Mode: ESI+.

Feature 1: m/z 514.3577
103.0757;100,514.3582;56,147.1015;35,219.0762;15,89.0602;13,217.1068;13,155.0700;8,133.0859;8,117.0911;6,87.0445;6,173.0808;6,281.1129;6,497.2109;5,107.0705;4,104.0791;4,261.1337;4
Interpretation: Ranked ion formulas (unconfirmed): C24H52NO10+ 0.39. Small ions: 89.0602 C4H9O2+, 87.0445 C4H7O2+. Observed at 3.8 min.

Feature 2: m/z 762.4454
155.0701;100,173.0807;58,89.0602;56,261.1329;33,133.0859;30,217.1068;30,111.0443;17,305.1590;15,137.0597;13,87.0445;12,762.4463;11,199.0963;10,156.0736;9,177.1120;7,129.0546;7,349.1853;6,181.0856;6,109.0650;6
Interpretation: Small ions: 89.0602 C4H9O2+, 87.0445 C4H7O2+. Commonly read as 89.0602 (polyethylene glycol unit), though other structures fit. Observed at 3.8 min.

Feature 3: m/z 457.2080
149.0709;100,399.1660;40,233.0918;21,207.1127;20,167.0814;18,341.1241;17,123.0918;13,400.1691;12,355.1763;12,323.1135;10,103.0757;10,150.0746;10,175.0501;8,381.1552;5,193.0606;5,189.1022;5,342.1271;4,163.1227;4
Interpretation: Ranked ion formulas (unconfirmed): C23H29N4O6+ 0.17. Small ions: 123.0918 C7H11N2+. Observed at 3.8 min.

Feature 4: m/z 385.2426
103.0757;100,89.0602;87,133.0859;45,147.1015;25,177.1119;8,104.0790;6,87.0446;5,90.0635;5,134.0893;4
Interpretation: Tentatively COCCOCCOCCOCCOCCOCCOCCOCCO (C17H36O9, [M+H]+). Likely class: Organooxygen compounds. Estimated probability 0.53. Observed at 3.9 min.
Annotated peaks: 87.0446 C4H7O2+; 89.0602 C4H9O2+; 103.0757 C5H11O2+; 147.1015 C7H15O3+; 177.1119 C8H17O4+
Structure candidates for C17H36O9 [M+H]+, most likely first: COCCOCCOCCOCCOCCOCCOCCOCCO, p=53%; something else, p=47%

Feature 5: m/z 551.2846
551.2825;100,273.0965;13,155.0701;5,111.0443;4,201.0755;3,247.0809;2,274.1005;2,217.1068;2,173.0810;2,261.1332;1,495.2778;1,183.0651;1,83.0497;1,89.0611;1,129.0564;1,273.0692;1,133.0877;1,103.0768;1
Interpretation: Best ion formula, uncertain: C24H48KO11+. This ion alone may not settle the call. Estimated probability 0.68. Observed at 3.9 min.
Annotated peaks: 83.0497 C5H7O+; 89.0611 C4H9O2+; 103.0768 C5H11O2+; 111.0443 C6H7O2+; 173.0810 C8H13O4+; 183.0651 C9H11O4+; 201.0755 C9H13O5+; 217.1068 C10H17O5+; 247.0809 C10H15O7+; 261.1332 C12H21O6+; 273.0965 C12H17O7+; 551.2825 C24H48KO11+ precursor

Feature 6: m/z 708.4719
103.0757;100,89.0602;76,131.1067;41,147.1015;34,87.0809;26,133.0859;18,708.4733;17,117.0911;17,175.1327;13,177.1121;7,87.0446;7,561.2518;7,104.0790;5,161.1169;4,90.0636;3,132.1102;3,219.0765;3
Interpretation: Ion C32H70NO15+, likely [M+NH4]+ of C32H66O15; structure open. Likely class: Organooxygen compounds. Estimated probability 0.73. Observed at 3.9 min.
Annotated peaks: 87.0446 C4H7O2+; 87.0809 C5H11O+; 89.0602 C4H9O2+; 103.0757 C5H11O2+; 117.0911 C6H13O2+; 131.1067 C7H15O2+; 147.1015 C7H15O3+; 175.1327 C9H19O3+; 177.1121 C8H17O4+; 708.4733 C32H70NO15+ precursor

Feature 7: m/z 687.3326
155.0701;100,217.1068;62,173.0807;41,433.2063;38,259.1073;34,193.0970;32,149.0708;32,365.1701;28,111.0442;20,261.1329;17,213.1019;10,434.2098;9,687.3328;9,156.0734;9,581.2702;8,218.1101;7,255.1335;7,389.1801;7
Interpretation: Best ion formula, uncertain: C32H51N2O14+. Estimated probability 0.85. Observed at 3.9 min.
Annotated peaks: 111.0442 C6H7O2+; 149.0708 C8H9N2O+; 173.0807 C8H13O4+; 193.0970 C10H13N2O2+; 213.1019 C13H13N2O+; 217.1068 C10H17O5+; 255.1335 C12H19N2O4+; 259.1073 C14H15N2O3+; 261.1329 C12H21O6+; 365.1701 C18H25N2O6+; 581.2702 C28H41N2O11+; 687.3328 C32H51N2O14+ precursor

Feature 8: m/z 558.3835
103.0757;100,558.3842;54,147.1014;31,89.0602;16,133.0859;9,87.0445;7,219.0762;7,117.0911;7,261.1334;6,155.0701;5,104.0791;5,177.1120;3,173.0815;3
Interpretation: Ion C26H56NO11+, likely [M+NH4]+ of C26H52O11; structure open. Estimated probability 0.86. Observed at 3.9 min.
Annotated peaks: 87.0445 C4H7O2+; 89.0602 C4H9O2+; 103.0757 C5H11O2+; 117.0911 C6H13O2+; 147.1014 C7H15O3+; 261.1334 C12H21O6+; 558.3842 C26H56NO11+ precursor
Structure candidates, most likely first: COCCOCCOCCOCCOCCOCCOCCOCCOCCCCC(=O)OC(C)(C)C as [M+NH4]+ (in silico), p=8%; CCCNCCOCCOCCOCCOCCOCCOCCOCCOCCOCCOCCOC as [M+H]+, p=7%; COCCOCCOCCOCCOCCOCCOCCOCCOC(C)C(=O)OC(C)CC(C)C as [M+NH4]+, p=3%; something else, p=82%

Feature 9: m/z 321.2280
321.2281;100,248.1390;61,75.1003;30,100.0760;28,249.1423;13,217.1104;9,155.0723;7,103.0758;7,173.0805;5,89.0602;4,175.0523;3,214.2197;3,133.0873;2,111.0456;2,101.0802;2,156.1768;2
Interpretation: [M+H]+ of C17H28N4O2; a weak lead is CCN(CC)C(=O)Nc1ccc(C)c(NC(=O)N(CC)CC)c1 or something close to it. Estimated probability 0.51. Observed at 3.9 min.
Annotated peaks: 100.0760 C5H10NO+; 103.0758 C5H11O2+; 217.1104 C13H15NO2+•; 248.1390 C13H18N3O2+; 321.2281 C17H29N4O2+ precursor
Structure candidates for C17H28N4O2 [M+H]+, most likely first: CCN(CC)C(=O)Nc1ccc(C)c(NC(=O)N(CC)CC)c1, p=31%; CCN(CC)C(=O)Nc1cccc(NC(=O)N(CC)CC)c1C, p=4%; something else, p=65%

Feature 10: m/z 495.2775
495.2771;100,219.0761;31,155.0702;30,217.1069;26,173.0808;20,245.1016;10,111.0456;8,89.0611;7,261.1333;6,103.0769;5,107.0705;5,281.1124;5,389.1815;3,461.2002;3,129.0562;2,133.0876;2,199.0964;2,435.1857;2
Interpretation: Composition C21H44NaO11+; not identified further. Likely class: Organooxygen compounds. This ion alone may not settle the call. Estimated probability 0.97. Observed at 3.9 min.
Annotated peaks: 89.0611 C4H9O2+; 107.0705 C4H11O3+; 173.0808 C8H13O4+; 199.0964 C10H15O4+; 217.1069 C10H17O5+; 495.2771 C21H44NaO11+ precursor

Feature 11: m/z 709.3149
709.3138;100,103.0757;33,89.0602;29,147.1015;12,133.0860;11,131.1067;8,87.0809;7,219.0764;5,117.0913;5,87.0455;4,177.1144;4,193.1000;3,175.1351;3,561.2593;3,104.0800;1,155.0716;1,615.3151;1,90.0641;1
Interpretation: Best ion formula, uncertain: C32H50N2NaO14+. This ion alone may not settle the call. Estimated probability 0.82. Observed at 3.9 min.
Annotated peaks: 87.0455 C4H7O2+; 87.0809 C5H11O+; 89.0602 C4H9O2+; 103.0757 C5H11O2+; 117.0913 C6H13O2+; 131.1067 C7H15O2+; 147.1015 C7H15O3+; 177.1144 C11H15NO+•; 219.0764 C11H11N2O3+; 709.3138 C32H50N2NaO14+ precursor

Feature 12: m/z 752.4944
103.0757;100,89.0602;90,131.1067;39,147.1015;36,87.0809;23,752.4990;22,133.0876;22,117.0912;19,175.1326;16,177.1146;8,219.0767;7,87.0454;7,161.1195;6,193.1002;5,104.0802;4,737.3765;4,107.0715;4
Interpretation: Ion C34H74NO16+, likely [M+NH4]+ of C34H70O16; structure open. Likely class: Organooxygen compounds. Estimated probability 0.84. Observed at 3.9 min.
Annotated peaks: 87.0454 C4H7O2+; 87.0809 C5H11O+; 89.0602 C4H9O2+; 103.0757 C5H11O2+; 117.0912 C6H13O2+; 131.1067 C7H15O2+; 147.1015 C7H15O3+; 175.1326 C9H19O3+; 193.1002 C15H13+; 752.4990 C34H74NO16+ precursor
Structure candidates for C34H70O16 [M+NH4]+, most likely first: CCCOCCOCCOCCOCCOCCOCCOCCOCCOCCOCCOCCOCCOCCOCCOCCOC, p=24%; COCCOCCOCCOCCOCCOCCOCCOCCOCCOCCOCCOCCOCCOCCOCCOC(C)C (in silico), p=5%; something else, p=71%

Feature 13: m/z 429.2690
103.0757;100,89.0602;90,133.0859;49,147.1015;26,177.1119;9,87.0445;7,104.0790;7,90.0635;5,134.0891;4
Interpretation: [M+H]+ of C19H40O10, probably nonaethylene glycol monomethyl ether, COCCOCCOCCOCCOCCOCCOCCOCCOCCO. Estimated probability 0.76. Observed at 3.9 min.
Annotated peaks: 87.0445 C4H7O2+; 89.0602 C4H9O2+; 103.0757 C5H11O2+ (piece *CCOCCOC); 147.1015 C7H15O3+ (piece *CCOCCOCCOC); 177.1119 C8H17O4+
Structure candidates for C19H40O10 [M+H]+, most likely first: nonaethylene glycol monomethyl ether, COCCOCCOCCOCCOCCOCCOCCOCCOCCO, p=76%; something else, p=24%

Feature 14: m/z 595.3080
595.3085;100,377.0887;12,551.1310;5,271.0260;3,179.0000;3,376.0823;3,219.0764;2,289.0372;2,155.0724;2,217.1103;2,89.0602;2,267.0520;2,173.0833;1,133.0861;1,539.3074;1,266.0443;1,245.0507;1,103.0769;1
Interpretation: Composition C26H52KO12+; not identified further. This ion alone may not settle the call. Observed at 3.9 min.

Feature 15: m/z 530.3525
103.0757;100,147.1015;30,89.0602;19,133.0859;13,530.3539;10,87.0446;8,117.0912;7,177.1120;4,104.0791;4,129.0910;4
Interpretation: Tentatively C=CCOCCOCCOCCOCCOCCOCCOCCOCCOCCOCCOC (C24H48O11, [M+NH4]+). Likely class: Organooxygen compounds. Estimated probability 0.55. Observed at 4.0 min.
Annotated peaks: 87.0446 C4H7O2+; 89.0602 C4H9O2+; 103.0757 C5H11O2+; 117.0912 C6H13O2+; 147.1015 C7H15O3+; 530.3539 C24H52NO11+ precursor
Structure candidates for C24H48O11 [M+NH4]+, most likely first: C=CCOCCOCCOCCOCCOCCOCCOCCOCCOCCOCCOC, p=55%; C=COCCCOCCOCCOCCOCCOCCOCCOCCOCCOCCOC, p=3%; something else, p=42%

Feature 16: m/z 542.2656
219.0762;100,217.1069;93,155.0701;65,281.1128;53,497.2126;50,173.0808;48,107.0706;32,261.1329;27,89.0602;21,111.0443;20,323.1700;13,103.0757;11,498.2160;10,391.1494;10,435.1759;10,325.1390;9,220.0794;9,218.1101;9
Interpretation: Small ions: 107.0706 C4H11O3+, 89.0602 C4H9O2+. Commonly read as 89.0602 (polyethylene glycol unit), though other structures fit. Observed at 4.0 min.

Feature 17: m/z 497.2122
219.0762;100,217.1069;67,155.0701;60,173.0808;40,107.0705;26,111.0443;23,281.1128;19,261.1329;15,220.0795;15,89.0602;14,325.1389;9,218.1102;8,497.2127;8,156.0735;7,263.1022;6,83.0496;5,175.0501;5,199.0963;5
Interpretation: Probably not a sample metabolite as such: magnesium adduct ion, MgC17H37N4O9S+. Estimated probability 0.82. Observed at 4.0 min.

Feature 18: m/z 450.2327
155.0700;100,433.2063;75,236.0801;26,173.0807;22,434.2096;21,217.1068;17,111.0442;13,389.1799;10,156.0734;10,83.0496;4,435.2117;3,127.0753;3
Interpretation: [M+NH4]+ of C20H32O10, probably 1,4,7,14,17,20-hexaoxacyclohexacosane-8,13,21,26-tetrone, O=C1CCCCC(=O)OCCOCCOC(=O)CCCCC(=O)OCCOCCO1. Likely class: Carboxylic acids and derivatives. Estimated probability 0.74. Observed at 4.0 min.
Annotated peaks: 83.0496 C5H7O+; 111.0442 C6H7O2+; 173.0807 C8H13O4+; 217.1068 C10H17O5+; 389.1799 C18H29O9+; 433.2063 C20H33O10+
Structure candidates for C20H32O10 [M+NH4]+, most likely first: 1,4,7,14,17,20-hexaoxacyclohexacosane-8,13,21,26-tetrone, O=C1CCCCC(=O)OCCOCCOC(=O)CCCCC(=O)OCCOCCO1, p=74%; something else, p=26%

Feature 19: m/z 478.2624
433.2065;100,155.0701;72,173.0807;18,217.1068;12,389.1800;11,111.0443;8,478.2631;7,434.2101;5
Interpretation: Ranked ion formulas (unconfirmed): C26H40NO5S+ 0.57; C22H40NO10+ 0.30. The first would be C26H39NO5S as [M+H]+. Assuming C26H40NO5S+: fragment formulas: 433.2065 C24H33O5S+, 389.1800 C22H29O4S+, 217.1068 C10H17O5+, 173.0807 C8H13O4+, 111.0443 C6H7O2+. Neutral losses: C2H7N to 433.2065. Observed at 4.0 min.

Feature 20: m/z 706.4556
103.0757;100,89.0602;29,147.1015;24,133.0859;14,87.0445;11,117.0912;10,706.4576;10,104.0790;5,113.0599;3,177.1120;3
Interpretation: Best ion formula, uncertain: C32H68NO15+. Estimated probability 0.78. Observed at 4.0 min.
Annotated peaks: 87.0445 C4H7O2+; 89.0602 C4H9O2+; 103.0757 C5H11O2+; 117.0912 C6H13O2+; 147.1015 C7H15O3+; 706.4576 C32H68NO15+ precursor
Structure candidates for C32H64O15 [M+NH4]+, most likely first: C=CCOCCOCCOCCOCCOCCOCCOCCOCCOCCOCCOCCOCCOCCOCCOC, p=30%; COCCOCCOCCOCCOCCOCCOCCOCCOCCOCCOCCOCCOCCOC1CCCCO1 (in silico), p=3%; C=C(C)OCCOCCOCCOCCOCCOCCOCCOCCOCCOCCOCCOCCOCCOCCOC (in silico), p=3%; something else, p=64%

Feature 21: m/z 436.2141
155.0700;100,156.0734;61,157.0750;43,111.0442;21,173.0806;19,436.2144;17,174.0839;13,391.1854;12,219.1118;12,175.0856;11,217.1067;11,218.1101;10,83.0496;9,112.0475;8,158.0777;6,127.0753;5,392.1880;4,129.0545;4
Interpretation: Probably not a sample metabolite as such: magnesium adduct ion, MgC16H34N3O9+. Estimated probability 0.76. Observed at 4.1 min.

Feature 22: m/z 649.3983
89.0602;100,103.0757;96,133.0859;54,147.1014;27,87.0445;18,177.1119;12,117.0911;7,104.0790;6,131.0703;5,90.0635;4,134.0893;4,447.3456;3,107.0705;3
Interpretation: Tentatively COCCOCCOCCOCCOCCOCCOCCOCCOCCOCCOCCOCCOCCOCCO (C29H60O15, [M+H]+). Estimated probability 0.56. Observed at 4.1 min.
Annotated peaks: 87.0445 C4H7O2+; 89.0602 C4H9O2+; 103.0757 C5H11O2+; 117.0911 C6H13O2+; 131.0703 C6H11O3+; 147.1014 C7H15O3+; 177.1119 C8H17O4+
Structure candidates for C29H60O15 [M+H]+, most likely first: COCCOCCOCCOCCOCCOCCOCCOCCOCCOCCOCCOCCOCCOCCO, p=56%; something else, p=44%

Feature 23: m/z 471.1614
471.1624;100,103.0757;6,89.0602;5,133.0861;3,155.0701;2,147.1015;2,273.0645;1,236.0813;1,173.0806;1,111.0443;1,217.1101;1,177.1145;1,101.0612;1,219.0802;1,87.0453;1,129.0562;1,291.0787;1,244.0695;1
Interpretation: Best ion formula, uncertain: C20H32KO10+. This ion alone may not settle the call. Estimated probability 0.54. Observed at 4.1 min.
Annotated peaks: 87.0453 C4H7O2+; 89.0602 C4H9O2+; 101.0612 C5H9O2+; 103.0757 C5H11O2+; 111.0443 C6H7O2+; 147.1015 C7H15O3+; 173.0806 C8H13O4+; 291.0787 C17H16KO2+; 471.1624 C20H32KO10+ precursor

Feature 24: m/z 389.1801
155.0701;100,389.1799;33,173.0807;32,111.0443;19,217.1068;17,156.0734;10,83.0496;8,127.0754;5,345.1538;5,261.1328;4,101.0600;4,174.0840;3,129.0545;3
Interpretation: Best ion formula, uncertain: C18H29O9+. May be an in-source fragment. Estimated probability 0.85. Observed at 4.1 min.
Annotated peaks: 83.0496 C5H7O+; 111.0443 C6H7O2+; 127.0754 C7H11O2+; 173.0807 C8H13O4+; 217.1068 C10H17O5+; 345.1538 C16H25O8+; 389.1799 C18H29O9+ precursor

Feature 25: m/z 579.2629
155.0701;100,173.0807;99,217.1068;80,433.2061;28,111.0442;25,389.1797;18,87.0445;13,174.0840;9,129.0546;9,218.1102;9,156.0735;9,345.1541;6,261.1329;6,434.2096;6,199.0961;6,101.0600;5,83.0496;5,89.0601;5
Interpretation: Ion C26H43O14+, likely [M+H]+ of C26H42O14; structure open. Estimated probability 0.72. Observed at 4.1 min.
Annotated peaks: 83.0496 C5H7O+; 87.0445 C4H7O2+; 89.0601 C4H9O2+; 101.0600 C5H9O2+; 111.0442 C6H7O2+; 129.0546 C6H9O3+; 173.0807 C8H13O4+; 199.0961 C10H15O4+; 217.1068 C10H17O5+; 261.1329 C12H21O6+; 345.1541 C16H25O8+; 389.1797 C18H29O9+; 433.2061 C20H33O10+
Structure candidates for C26H42O14 [M+H]+, most likely first: O=C(O)CCCCC(=O)OCCOCCOC(=O)CCCCC(=O)OCCOCCOC(=O)CCCCC(=O)O (in silico), p=18%; something else, p=82%

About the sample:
Species: Homo sapiens
Mass spectrometer: Q Exactive
Study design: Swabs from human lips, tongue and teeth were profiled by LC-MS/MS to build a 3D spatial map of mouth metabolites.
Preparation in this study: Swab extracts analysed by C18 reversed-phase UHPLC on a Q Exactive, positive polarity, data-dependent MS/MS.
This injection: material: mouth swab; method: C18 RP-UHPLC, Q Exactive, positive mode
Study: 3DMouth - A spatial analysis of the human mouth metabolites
Keywords: Human, Swab, Mouth, Teeth
